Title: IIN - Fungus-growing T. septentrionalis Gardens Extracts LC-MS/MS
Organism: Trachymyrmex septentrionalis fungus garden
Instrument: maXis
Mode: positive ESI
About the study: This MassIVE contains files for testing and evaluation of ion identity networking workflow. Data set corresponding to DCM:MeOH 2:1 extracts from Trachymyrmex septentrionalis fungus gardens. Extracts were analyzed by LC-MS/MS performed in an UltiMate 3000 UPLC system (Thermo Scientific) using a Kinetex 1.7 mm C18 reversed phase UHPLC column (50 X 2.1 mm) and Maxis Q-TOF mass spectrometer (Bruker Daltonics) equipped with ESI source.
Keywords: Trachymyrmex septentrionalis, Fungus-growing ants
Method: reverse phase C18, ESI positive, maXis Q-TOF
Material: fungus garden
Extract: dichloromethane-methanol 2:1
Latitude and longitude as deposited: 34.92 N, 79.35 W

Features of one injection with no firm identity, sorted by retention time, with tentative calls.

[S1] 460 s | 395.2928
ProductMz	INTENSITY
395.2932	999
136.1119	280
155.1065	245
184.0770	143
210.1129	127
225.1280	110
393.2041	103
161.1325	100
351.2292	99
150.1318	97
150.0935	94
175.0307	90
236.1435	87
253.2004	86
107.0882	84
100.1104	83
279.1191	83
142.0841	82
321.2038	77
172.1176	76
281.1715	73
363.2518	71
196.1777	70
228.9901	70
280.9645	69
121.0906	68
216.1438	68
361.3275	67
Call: Low-mass fragments fit 161.1325 C12H17+, 136.1119 C9H14N+. Formula: undetermined. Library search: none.

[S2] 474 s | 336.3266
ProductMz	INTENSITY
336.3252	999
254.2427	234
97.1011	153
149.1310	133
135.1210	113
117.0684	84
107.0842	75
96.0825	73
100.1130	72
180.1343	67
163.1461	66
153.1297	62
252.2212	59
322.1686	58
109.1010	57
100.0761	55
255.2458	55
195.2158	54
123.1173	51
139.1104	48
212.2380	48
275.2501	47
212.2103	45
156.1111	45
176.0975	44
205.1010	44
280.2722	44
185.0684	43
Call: Ion formula probably C22H42NO+. A better scan would help confirm this.

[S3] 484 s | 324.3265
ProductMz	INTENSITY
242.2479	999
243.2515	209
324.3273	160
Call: Ion formula C21H42NO+; adduct and structure open. A better scan would help confirm this. (p = 0.95).
Candidates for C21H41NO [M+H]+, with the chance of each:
6% N-cyclohexyl-2-propan-2-yldodecanamide, CCCCCCCCCCC(C(=O)NC1CCCCC1)C(C)C
94% something else
Peaks:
242.2479: C15H32NO+ (loss of C6H10)
324.3273: C21H42NO+ precursor
